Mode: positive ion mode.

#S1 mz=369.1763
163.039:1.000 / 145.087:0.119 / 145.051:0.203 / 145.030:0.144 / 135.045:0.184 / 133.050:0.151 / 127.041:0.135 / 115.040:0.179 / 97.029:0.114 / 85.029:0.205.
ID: Low-mass fragments fit 145.087 C7H13O3+, 97.029 C5H5O2+, 85.029 C4H5O2+. It comes off at 2.0 min.

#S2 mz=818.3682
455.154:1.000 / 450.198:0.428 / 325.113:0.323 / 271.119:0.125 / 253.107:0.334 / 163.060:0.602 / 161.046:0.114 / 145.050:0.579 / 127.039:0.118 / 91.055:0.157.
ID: Low-mass fragments fit 91.055 C7H7+. It comes off at 2.0 min.

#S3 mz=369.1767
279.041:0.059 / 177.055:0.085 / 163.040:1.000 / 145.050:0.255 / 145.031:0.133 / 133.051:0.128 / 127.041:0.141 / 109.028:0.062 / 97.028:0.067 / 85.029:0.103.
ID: Low-mass fragments fit 85.029 C4H5O2+. It comes off at 2.1 min.

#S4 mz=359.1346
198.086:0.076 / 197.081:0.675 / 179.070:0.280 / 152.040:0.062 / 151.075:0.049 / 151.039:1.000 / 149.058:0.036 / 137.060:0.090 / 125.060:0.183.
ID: Tentatively COc1cc(C(=O)CCOC2OC(CO)C(O)C(O)C2O)ccc1O or a related isomer (C16H22O9, [M+H]+). (p = 0.52). It comes off at 2.5 min.
Ranked candidates for C16H22O9 [M+H]+: COc1cc(C(=O)CCOC2OC(CO)C(O)C(O)C2O)ccc1O 0.19 | something else 0.81
Peaks: 125.060 = C7H9O2+ | 137.060 = C8H9O2+ | 151.039 = C8H7O3+ | 151.075 = C9H11O2+ | 179.070 = C10H11O3+ | 197.081 = C10H13O4+

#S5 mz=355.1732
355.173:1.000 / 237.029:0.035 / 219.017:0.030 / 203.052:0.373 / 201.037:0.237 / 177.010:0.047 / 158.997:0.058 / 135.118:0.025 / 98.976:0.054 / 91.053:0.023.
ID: Composition C16H28NaO7+; not identified further. This scan alone may not settle the call. It comes off at 3.6 min.

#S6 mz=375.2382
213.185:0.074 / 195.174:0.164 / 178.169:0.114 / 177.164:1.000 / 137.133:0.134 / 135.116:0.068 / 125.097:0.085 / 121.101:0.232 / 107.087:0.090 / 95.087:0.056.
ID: Tentatively Tsangane L 3-glucoside, CC1=C(CCC(C)O)C(C)(C)CC(OC2OC(CO)C(O)C(O)C2O)C1 or a related isomer (C19H34O7, [M+H]+). Class: Prenol lipids. (p = 0.65). It comes off at 3.7 min.
Ranked candidates for C19H34O7 [M+H]+: Tsangane L 3-glucoside, CC1=C(CCC(C)O)C(C)(C)CC(OC2OC(CO)C(O)C(O)C2O)C1 0.34 | CC1=C(CCC(C)OC2OC(CO)C(O)C(O)C2O)C(C)(C)CC(O)C1 0.12 | something else 0.54
Peaks: 95.087 = C7H11+ | 121.101 = C9H13+ | 125.097 = C8H13O+ | 137.133 = C10H17+ | 177.164 = C13H21+ | 195.174 = C13H23O+ | 213.185 = C13H25O2+

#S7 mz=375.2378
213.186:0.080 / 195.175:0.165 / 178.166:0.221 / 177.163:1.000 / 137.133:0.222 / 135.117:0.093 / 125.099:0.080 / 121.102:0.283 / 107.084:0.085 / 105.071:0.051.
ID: Tentatively Tsangane L 3-glucoside, CC1=C(CCC(C)O)C(C)(C)CC(OC2OC(CO)C(O)C(O)C2O)C1 or a related isomer (C19H34O7, [M+H]+). Class: Prenol lipids. (p = 0.65). It comes off at 3.7 min.
Ranked candidates for C19H34O7 [M+H]+: Tsangane L 3-glucoside, CC1=C(CCC(C)O)C(C)(C)CC(OC2OC(CO)C(O)C(O)C2O)C1 0.34 | CC1=C(CCC(C)OC2OC(CO)C(O)C(O)C2O)C(C)(C)CC(O)C1 0.12 | something else 0.54
Peaks: 105.071 = C8H9+ | 121.102 = C9H13+ | 135.117 = C10H15+ | 137.133 = C10H17+ | 177.163 = C13H21+ | 195.175 = C13H23O+ | 213.186 = C13H25O2+

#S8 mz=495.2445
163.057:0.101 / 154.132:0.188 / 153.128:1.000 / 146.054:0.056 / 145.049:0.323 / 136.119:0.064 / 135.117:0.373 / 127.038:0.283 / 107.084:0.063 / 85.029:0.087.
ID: Tentative composition C22H39O12+. This scan alone may not settle the call. (p = 0.75). It comes off at 3.8 min.
Peaks: 85.029 = C4H5O2+ | 135.117 = C10H15+ | 145.049 = C6H9O4+ | 153.128 = C10H17O+

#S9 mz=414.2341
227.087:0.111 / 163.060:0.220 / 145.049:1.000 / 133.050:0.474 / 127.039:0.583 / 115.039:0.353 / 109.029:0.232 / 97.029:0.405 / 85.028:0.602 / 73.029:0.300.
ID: Tentatively hexyl 6-O-pentopyranosylhexopyranoside, CCCCCCOC1OC(COC2OCC(O)C(O)C2O)C(O)C(O)C1O or a related isomer (C17H32O10, [M+NH4]+). Class: Fatty Acyls. (p = 0.53). It comes off at 3.8 min.
Ranked candidates for C17H32O10 [M+NH4]+: hexyl 6-O-pentopyranosylhexopyranoside, CCCCCCOC1OC(COC2OCC(O)C(O)C2O)C(O)C(O)C1O 0.42 | 1-Hexanol arabinosylglucoside, CCCCCCOC1OC(COC2OC(CO)C(O)C2O)C(O)C(O)C1O 0.09 | something else 0.49
Peaks: 73.029 = C3H5O2+ | 85.028 = C4H5O2+ | 97.029 = C5H5O2+ | 109.029 = C6H5O2+ | 115.039 = C5H7O3+ | 127.039 = C6H7O3+ | 133.050 = C5H9O4+ | 145.049 = C6H9O4+ | 163.060 = C6H11O5+

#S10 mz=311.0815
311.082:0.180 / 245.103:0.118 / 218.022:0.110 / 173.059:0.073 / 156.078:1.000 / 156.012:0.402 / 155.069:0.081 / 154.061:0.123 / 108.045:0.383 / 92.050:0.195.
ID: [M+H]+ of C12H14N4O4S, probably Sulfadimethoxine, COc1cc(NS(=O)(=O)c2ccc(N)cc2)nc(OC)n1. (p = 0.79). It comes off at 4.4 min.
Ranked candidates for C12H14N4O4S [M+H]+: Sulfadimethoxine, COc1cc(NS(=O)(=O)c2ccc(N)cc2)nc(OC)n1 0.79 | sulphamoprine, COc1cc(OC)nc(NS(=O)(=O)c2ccc(N)cc2)n1 0.09 | Sulfadoxine, COc1ncnc(NS(=O)(=O)c2ccc(N)cc2)c1OC 0.05 | something else 0.07
Peaks: 92.050 = C6H6N+ (piece *c1ccc(N)cc1) | 108.045 = C6H6NO+ | 154.061 = C6H8N3O2+ (piece *Nc1cc(OC)nc(OC)n1) | 156.012 = C6H6NO2S+ (piece *S(=O)(=O)c1ccc(N)cc1) | 156.078 = C6H10N3O2+ (piece *Nc1cc(OC)nc(OC)n1) | 245.103 = C12H13N4O2+ (H2O2S lost) | 311.082 = C12H15N4O4S+ (precursor)

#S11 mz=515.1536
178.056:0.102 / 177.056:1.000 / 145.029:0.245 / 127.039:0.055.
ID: Tentative composition C26H27O11+. (p = 0.90). It comes off at 4.8 min.
Peaks: 127.039 = C6H7O3+ | 145.029 = C9H5O2+ | 177.056 = C10H9O3+

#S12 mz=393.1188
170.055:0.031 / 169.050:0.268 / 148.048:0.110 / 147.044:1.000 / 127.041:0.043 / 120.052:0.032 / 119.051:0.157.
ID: Tentative composition C19H21O9+. (p = 0.83). It comes off at 4.9 min.
Peaks: 147.044 = C9H7O2+ | 169.050 = C8H9O4+

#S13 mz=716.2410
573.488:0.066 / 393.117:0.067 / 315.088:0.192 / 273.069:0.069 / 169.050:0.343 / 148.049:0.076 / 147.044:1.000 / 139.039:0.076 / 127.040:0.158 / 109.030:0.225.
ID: C31H42NO18+; most likely C31H38O18 as [M+NH4]+. No structure assigned. (p = 0.98). It comes off at 4.9 min.
Ranked candidates for C31H38O18 [M+NH4]+: CC(=O)OCC1OC(OC2(COC(C)=O)OC(COC(=O)C=Cc3ccc(O)cc3)C(OC(C)=O)C2O)C(O)C(OC(C)=O)C1OC(C)=O 0.05 | CC(=O)OCC1OC(OC2(COC(C)=O)OC(COC(C)=O)C(OC(C)=O)C2OC(=O)C=Cc2ccc(O)cc2)C(OC(C)=O)C(O)C1O 0.05 | CC(=O)OCC1OC(OC2(COC(C)=O)OC(COC(C)=O)C(O)C2OC(=O)C=Cc2ccc(O)cc2)C(OC(C)=O)C(OC(C)=O)C1O 0.04 | something else 0.86
Peaks: 109.030 = C6H5O2+ | 127.040 = C6H7O3+ | 139.039 = C7H7O3+ | 147.044 = C9H7O2+ | 169.050 = C8H9O4+ | 315.088 = C17H15O6+

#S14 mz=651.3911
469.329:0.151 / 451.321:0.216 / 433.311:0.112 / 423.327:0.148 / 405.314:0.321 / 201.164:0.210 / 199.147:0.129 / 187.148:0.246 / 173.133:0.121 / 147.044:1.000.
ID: Low-mass fragments fit 173.133 C13H17+. It comes off at 6.5 min.

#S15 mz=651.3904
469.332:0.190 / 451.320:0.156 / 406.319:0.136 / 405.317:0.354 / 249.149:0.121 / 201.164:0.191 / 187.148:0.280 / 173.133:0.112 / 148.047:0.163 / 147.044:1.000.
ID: Low-mass fragments fit 173.133 C13H17+. It comes off at 6.5 min.

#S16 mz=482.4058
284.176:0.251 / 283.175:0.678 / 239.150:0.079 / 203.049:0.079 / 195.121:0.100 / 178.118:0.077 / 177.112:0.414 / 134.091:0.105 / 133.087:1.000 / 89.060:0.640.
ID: C25H56NO7+; most likely C25H52O7 as [M+NH4]+. No structure assigned. (p = 0.87). It comes off at 8.2 min.
Ranked candidates for C25H52O7 [M+NH4]+: CCCCCCCCCCCCCOCCOCCOCCOCCOCCOCCO 0.27 | CCCCCCCCCCCC(C)OCCOCCOCCOCCOCCOCCO (in silico) 0.08 | something else 0.65
Peaks: 239.150 = C10H23O6+ | 283.175 = C12H27O7+

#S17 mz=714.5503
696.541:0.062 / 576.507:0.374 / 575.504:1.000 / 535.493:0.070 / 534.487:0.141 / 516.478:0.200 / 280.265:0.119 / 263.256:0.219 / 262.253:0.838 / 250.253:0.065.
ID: Tentatively the lipid HexCer 34:2;O3 (C40H75NO9, [M+H]+). (p = 0.53). It comes off at 10.0 min.
Peaks: 250.253 = C17H32N+ | 262.253 = C18H32N+ | 280.265 = C18H34NO+ | 516.478 = C34H62NO2+ | 534.487 = C34H64NO3+ | 575.504 = C37H67O4+ | 696.541 = C40H74NO8+ (H2O lost)

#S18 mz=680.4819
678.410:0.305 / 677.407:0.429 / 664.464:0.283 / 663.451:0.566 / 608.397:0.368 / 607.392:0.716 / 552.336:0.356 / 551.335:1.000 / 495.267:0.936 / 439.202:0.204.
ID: Tentative composition C42H67NO4P+. It comes off at 11.9 min.

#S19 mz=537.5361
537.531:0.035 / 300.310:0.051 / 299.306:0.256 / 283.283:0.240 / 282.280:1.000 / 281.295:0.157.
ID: Tentatively N-[2-(hexadecanoylamino)ethyl]hexadecanamide, CCCCCCCCCCCCCCCC(=O)NCCNC(=O)CCCCCCCCCCCCCCC or a related isomer (C34H68N2O2, [M+H]+). (p = 0.68). It comes off at 12.0 min.
Ranked candidates for C34H68N2O2 [M+H]+: N-[2-(hexadecanoylamino)ethyl]hexadecanamide, CCCCCCCCCCCCCCCC(=O)NCCNC(=O)CCCCCCCCCCCCCCC 0.68 | something else 0.32
Peaks: 281.295 = C18H37N2+ | 282.280 = C18H36NO+ | 299.306 = C18H39N2O+ | 537.531 = C34H69N2O2+ (precursor)

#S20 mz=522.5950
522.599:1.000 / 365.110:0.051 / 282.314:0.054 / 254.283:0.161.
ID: Composition C36H76N+; not identified further. This scan alone may not settle the call. It comes off at 12.4 min.

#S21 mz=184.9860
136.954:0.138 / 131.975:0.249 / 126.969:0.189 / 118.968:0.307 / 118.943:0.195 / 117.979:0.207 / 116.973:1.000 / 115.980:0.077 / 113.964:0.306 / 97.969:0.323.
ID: Likely inorganic or metal-containing ion. (p = 0.80). It comes off at 13.3 min.

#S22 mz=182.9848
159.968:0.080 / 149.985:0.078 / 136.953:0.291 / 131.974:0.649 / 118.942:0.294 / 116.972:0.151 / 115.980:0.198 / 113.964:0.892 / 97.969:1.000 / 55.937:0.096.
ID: Likely inorganic or metal-containing ion. (p = 0.80). It comes off at 13.5 min.

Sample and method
Source given for the study: food metagenome
Instrument: maXis
Method: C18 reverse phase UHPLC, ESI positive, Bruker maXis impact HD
Extract: ethanol-water (19:1)
Setting: solid material, frozen
Food category: food_source_plant
Material: Apricot_raw
Title: GFOP - Food - Beverage - Data set 1
